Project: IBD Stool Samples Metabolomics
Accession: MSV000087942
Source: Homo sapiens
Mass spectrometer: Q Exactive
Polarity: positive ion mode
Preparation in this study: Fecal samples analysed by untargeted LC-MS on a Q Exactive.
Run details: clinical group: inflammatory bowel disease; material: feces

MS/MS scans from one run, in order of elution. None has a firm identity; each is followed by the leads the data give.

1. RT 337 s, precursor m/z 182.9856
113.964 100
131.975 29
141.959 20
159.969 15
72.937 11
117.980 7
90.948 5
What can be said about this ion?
Likely inorganic or metal-containing ion. Estimated probability 0.80.

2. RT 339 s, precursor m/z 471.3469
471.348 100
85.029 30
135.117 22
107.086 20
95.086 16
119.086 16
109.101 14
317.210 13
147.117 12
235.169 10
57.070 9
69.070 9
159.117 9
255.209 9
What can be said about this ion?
Peaks explained: 135.117 C10H15+, 119.086 C9H11+, 109.101 C8H13+, 107.086 C8H11+, 95.086 C7H11+, 85.029 C4H5O2+. Likely enoxolone, CC1(C(=O)O)CCC2(C)CCC3(C)C(=CC(=O)C4C5(C)CCC(O)C(C)(C)C5CCC43C)C2C1 (C30H46O4, [M+H]+). Estimated probability 0.73.
Structure candidates for C30H46O4 [M+H]+, most likely first: enoxolone, CC1(C(=O)O)CCC2(C)CCC3(C)C(=CC(=O)C4C5(C)CCC(O)C(C)(C)C5CCC43C)C2C1: 0.73; COC(=O)C1(C)CCC2(C)CCC3C(=CC(=O)C4C3(C)CCC3C(C)(C)C(O)CCC34C)C2C1: 0.09; Obtusilin, CC1CCC2(C(=O)O)CCC3(C)C(=CC(=O)C4C5(C)CCC(O)C(C)(C)C5CCC43C)C2C1C: 0.04; none of these: 0.14

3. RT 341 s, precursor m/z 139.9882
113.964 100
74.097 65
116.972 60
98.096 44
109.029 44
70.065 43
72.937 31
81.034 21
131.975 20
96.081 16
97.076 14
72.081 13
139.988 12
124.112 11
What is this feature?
Likely inorganic or metal-containing ion. This scan alone may not settle the call. Estimated probability 0.78.

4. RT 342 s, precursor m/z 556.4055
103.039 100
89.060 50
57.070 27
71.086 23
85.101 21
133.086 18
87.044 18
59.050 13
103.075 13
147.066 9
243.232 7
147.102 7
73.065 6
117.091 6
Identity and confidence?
Peaks explained: 103.039 C4H7O3+, 89.060 C4H9O2+, 71.086 C5H11+, 57.070 C4H9+. [M+NH4]+ of C27H54O10; probably CCCCCCCCCCCOCCOCCOCCOCCOCCOCCOCCOCC(=O)O or a near isomer. Estimated probability 0.74.
Structure candidates for C27H54O10 [M+NH4]+, most likely first: CCCCCCCCCCCOCCOCCOCCOCCOCCOCCOCCOCC(=O)O: 0.74; none of these: 0.26

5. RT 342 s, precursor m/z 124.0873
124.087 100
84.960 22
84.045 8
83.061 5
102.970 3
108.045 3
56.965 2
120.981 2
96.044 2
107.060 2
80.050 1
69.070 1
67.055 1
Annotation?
Best ion formula, uncertain: C6H10N3+. This spectrum alone may not be enough to confirm it.

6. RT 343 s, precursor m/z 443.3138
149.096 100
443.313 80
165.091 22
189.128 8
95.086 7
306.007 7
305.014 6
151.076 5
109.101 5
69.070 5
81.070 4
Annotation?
Peaks explained: 189.128 C13H17O+, 165.091 C10H13O2+, 149.096 C10H13O+, 95.086 C7H11+. Best ion formula, uncertain: C26H44NaO4+. Estimated probability 0.51.
Structure candidates for C26H44O4 [M+Na]+, most likely first: CC(CCO)CCCC(C)(C)C1=CC(=O)C(C(C)(C)CCCC(C)CCO)=CC1=O: 0.11; none of these: 0.89

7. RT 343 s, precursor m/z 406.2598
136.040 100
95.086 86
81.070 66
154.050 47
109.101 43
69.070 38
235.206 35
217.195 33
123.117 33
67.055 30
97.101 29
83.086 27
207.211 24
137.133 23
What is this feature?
Ion C23H36NO5+, likely [M+H]+ of C23H35NO5; structure open. Class: Benzene and substituted derivatives. Estimated probability 0.77.

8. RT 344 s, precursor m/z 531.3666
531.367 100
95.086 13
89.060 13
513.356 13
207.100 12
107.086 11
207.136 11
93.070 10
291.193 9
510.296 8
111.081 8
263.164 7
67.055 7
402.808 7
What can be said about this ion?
Mass differences fit H2O to 513.356. Best ion formula, uncertain: C32H51O6+. This scan alone may not settle the call.

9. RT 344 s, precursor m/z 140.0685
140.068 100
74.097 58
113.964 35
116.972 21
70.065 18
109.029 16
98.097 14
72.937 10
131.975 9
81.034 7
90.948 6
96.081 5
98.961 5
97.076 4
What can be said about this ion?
Small ions: 70.065 C4H8N+. Often a marker: 70.065 (proline immonium); isomers are possible. No formula scored well. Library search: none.

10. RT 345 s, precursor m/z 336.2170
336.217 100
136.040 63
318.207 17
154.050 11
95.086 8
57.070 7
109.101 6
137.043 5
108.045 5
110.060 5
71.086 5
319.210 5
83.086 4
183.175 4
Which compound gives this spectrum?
Mass differences fit H2O to 318.207. Assigned ions: 318.207 C19H28NO3+, 136.040 C7H6NO2+. Tentatively 5-(dodecanoylamino)-2-hydroxybenzoic acid, CCCCCCCCCCCC(=O)Nc1ccc(O)c(C(=O)O)c1 or a related isomer (C19H29NO4, [M+H]+). Class: Benzene and substituted derivatives. Estimated probability 0.64.
Structure candidates for C19H29NO4 [M+H]+, most likely first: 5-(dodecanoylamino)-2-hydroxybenzoic acid, CCCCCCCCCCCC(=O)Nc1ccc(O)c(C(=O)O)c1: 0.64; none of these: 0.36

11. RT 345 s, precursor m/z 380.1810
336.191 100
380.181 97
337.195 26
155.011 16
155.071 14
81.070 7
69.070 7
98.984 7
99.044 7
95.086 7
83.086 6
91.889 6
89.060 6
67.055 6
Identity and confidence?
Mass differences fit CO2 to 336.191. Small ions: 155.071 C8H11O3+, 99.044 C5H7O2+, 95.086 C7H11+, 81.070 C6H9+, 69.070 C5H9+. No formula scored well. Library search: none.

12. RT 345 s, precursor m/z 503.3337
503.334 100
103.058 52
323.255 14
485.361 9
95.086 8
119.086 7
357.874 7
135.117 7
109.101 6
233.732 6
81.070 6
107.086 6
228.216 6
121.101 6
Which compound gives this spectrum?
Best ion formula, uncertain: C28H48NaO6+. This scan alone may not settle the call.

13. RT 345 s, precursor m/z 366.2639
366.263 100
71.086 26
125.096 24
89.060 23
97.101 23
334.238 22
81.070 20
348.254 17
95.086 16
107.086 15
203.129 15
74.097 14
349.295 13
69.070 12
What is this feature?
Mass differences fit H2O to 348.254, CH4O to 334.238. Main product ions: 348.254 C21H34NO3+, 334.238 C20H32NO3+, 125.096 C8H13O+, 97.101 C7H13+, 81.070 C6H9+, 71.086 C5H11+. Ion C21H36NO4+, likely [M+H]+ of C21H35NO4; structure open. Estimated probability 0.72.

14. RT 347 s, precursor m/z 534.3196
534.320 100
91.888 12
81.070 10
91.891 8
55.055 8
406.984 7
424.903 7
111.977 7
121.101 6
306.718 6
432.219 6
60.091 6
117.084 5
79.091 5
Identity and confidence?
Ion formula C31H45NNaO5+; adduct and structure open. This ion alone may not settle the call.

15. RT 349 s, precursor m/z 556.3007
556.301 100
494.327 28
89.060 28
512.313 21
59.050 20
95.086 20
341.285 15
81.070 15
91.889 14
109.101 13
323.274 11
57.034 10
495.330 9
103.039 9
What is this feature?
Small ions: 109.101 C8H13+, 95.086 C7H11+, 89.060 C4H9O2+, 81.070 C6H9+, 59.050 C3H7O+. Often a marker: 89.060 (polyethylene glycol unit); isomers are possible. No formula scored well. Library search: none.

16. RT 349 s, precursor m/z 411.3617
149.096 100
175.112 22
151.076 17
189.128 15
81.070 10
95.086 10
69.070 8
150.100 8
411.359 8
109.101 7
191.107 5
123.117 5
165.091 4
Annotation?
Main product ions: 189.128 C13H17O+, 175.112 C12H15O+, 149.096 C10H13O+, 95.086 C7H11+, 81.070 C6H9+, 69.070 C5H9+. Tentatively CC(C)=CCCC(C)CCCC(C)=CCCC1(C)CCc2cc(C)c(C)c(C)c2O1 or a related isomer (C29H46O, [M+H]+). Class: Prenol lipids. Estimated probability 0.50.
Structure candidates, most likely first: CC(C)=CCCC(C)CCCC(C)=CCCC1(C)CCc2cc(C)c(C)c(C)c2O1 as [M+H]+: 0.09; CC(C)=CCCC(C)CCCC(C)CCCC1(C)CCc2c(C)c(O)c(C)c(C)c2O1 as [M+H-H2O]+: 0.06; CC(C)=CCCC(C)CCCC(C)=CCCC1(C)CCc2c(C)cc(C)c(C)c2O1 as [M+H]+ (in silico): 0.03; none of these: 0.82

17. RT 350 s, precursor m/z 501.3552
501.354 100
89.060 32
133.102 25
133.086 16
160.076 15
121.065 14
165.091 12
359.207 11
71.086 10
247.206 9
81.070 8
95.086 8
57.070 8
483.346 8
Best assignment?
Mass differences fit H2O to 483.346. Ion C29H50NaO5+, likely [M+Na]+ of C29H50O5; structure open. This ion alone may not settle the call. Estimated probability 0.71.

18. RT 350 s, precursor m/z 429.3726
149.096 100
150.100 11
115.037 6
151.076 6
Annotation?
Ion formula C29H49O2+; adduct and structure open. This scan alone may not settle the call. Estimated probability 0.93.

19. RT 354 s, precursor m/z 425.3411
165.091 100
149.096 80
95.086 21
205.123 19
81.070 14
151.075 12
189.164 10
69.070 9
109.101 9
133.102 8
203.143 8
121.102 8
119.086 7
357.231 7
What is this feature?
Ion C29H45O2+, likely [M+H]+ of C29H44O2; structure open. Class: Prenol lipids. Estimated probability 0.82.
Structure candidates, most likely first: alpha-Tocotrienol, CC(C)=CCCC(C)=CCCC(C)=CCCC1(C)CCc2c(C)c(O)c(C)c(C)c2O1 as [M+H]+: 0.50; C=C(CCC=C(C)CCC=C(C)CCC=C(C)C)CCc1c(C)c(O)c(C)c(C)c1O as [M+H]+: 0.07; CC(C)=CCCC(C)=CCCC(C)=CCCC(C)(O)CCc1c(C)c(O)c(C)c(C)c1O as [M+H-H2O]+: 0.05; C=CC(=C(C)CCC=C(C)CCCC(C)C)C1(C)CCc2c(C)c(O)c(C)c(C)c2O1 as [M+H]+: 0.04; CC(C)=CCCC(C)=CCCC(C)=CCCC(C)(O)CCc1c(C)c(C)c(O)c(O)c1C as [M+H-H2O]+: 0.04; none of these: 0.30

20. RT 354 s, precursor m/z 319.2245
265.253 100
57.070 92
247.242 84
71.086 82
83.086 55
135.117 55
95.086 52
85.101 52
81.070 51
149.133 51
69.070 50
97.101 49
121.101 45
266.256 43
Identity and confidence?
Best ion formula, uncertain: C18H32NaO3+. Estimated probability 0.50.

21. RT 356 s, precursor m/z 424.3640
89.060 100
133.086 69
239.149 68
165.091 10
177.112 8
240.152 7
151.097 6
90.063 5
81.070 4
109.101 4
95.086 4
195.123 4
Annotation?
[M+NH4]+ of C22H46O6; probably Laureth-5, CCCCCCCCCCCCOCCOCCOCCOCCOCCO or a near isomer. Class: Organooxygen compounds. Estimated probability 0.76.
Structure candidates for C22H46O6 [M+NH4]+, most likely first: Laureth-5, CCCCCCCCCCCCOCCOCCOCCOCCOCCO: 0.76; none of these: 0.24

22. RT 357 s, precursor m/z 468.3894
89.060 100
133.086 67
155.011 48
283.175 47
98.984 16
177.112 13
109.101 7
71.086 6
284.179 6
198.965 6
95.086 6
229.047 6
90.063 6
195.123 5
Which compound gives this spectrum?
Main product ions: 283.175 C12H27O7+, 109.101 C8H13+, 71.086 C5H11+. Ion C24H54NO7+, likely [M+NH4]+ of C24H50O7; structure open. Estimated probability 0.82.
Structure candidates for C24H50O7 [M+NH4]+, most likely first: Hexaethylene glycol monododecyl ether, CCCCCCCCCCCCOCCOCCOCCOCCOCCOCCO: 0.16; CCCCCCCC(CCCC)OCCOCCOCCOCCOCCOCCO: 0.06; CCCCCCCCCCC(C)OCCOCCOCCOCCOCCOCCO (in silico): 0.05; none of these: 0.73

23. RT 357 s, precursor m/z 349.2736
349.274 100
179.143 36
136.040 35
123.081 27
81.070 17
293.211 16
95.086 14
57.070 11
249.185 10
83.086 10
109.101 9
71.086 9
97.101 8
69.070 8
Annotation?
Mass differences fit C4H8 to 293.211. Ion C22H37O3+, likely [M+H]+ of C22H36O3; structure open. This scan alone may not settle the call. Estimated probability 0.76.

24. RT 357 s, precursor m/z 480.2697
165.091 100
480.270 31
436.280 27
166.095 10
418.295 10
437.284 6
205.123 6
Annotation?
Mass differences fit CO2 to 436.280. Tentative formulas, best first: C24H38N3O7+ (score 0.21, explains 85%). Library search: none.

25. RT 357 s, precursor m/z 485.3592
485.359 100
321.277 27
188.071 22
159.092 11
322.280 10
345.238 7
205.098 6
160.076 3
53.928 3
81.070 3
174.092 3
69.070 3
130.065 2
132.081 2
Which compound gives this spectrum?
Ion formula C29H50NaO4+; adduct and structure open. This ion alone may not settle the call.

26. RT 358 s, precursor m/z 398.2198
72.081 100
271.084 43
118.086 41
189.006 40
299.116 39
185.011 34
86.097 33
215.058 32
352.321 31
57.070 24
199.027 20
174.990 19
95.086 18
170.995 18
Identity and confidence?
Small ions: 118.086 C5H12NO2+, 95.086 C7H11+, 86.097 C5H12N+, 72.081 C4H10N+, 57.070 C4H9+. Often a marker: 86.097 (leucine or isoleucine immonium); isomers are possible. No formula scored well. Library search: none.

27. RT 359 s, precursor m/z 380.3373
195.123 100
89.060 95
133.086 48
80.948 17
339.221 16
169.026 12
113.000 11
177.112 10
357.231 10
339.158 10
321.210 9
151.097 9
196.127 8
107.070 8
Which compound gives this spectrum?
Peaks explained: 195.123 C8H19O5+, 151.097 C6H15O4+. Tentatively 3,6,9,12-Tetraoxatetracosan-1-ol, CCCCCCCCCCCCOCCOCCOCCOCCO or a related isomer (C20H42O5, [M+NH4]+). Estimated probability 0.66.
Structure candidates for C20H42O5 [M+NH4]+, most likely first: 3,6,9,12-Tetraoxatetracosan-1-ol, CCCCCCCCCCCCOCCOCCOCCOCCO: 0.66; 2-[2-[2-(2-dodecan-2-yloxyethoxy)ethoxy]ethoxy]ethanol, CCCCCCCCCCC(C)OCCOCCOCCOCCO: 0.09; 2-[2-[2-(2-dodecan-3-yloxyethoxy)ethoxy]ethoxy]ethanol, CCCCCCCCCC(CC)OCCOCCOCCOCCO: 0.06; none of these: 0.19

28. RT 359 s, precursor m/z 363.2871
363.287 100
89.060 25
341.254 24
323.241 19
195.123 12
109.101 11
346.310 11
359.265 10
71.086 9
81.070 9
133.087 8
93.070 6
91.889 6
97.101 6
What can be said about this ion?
Best ion formula, uncertain: C21H40NaO3+. This ion alone may not settle the call.

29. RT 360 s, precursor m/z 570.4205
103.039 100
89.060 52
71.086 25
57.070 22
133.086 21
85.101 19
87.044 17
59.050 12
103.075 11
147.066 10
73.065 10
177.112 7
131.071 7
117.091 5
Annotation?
Assigned ions: 103.039 C4H7O3+, 89.060 C4H9O2+, 71.086 C5H11+. Tentatively CCCCCCCCCCCCOCCOCCOCCOCCOCCOCCOCCOCC(=O)O or a related isomer (C28H56O10, [M+NH4]+). Estimated probability 0.54.
Structure candidates for C28H56O10 [M+NH4]+, most likely first: CCCCCCCCCCCCOCCOCCOCCOCCOCCOCCOCCOCC(=O)O: 0.54; none of these: 0.46
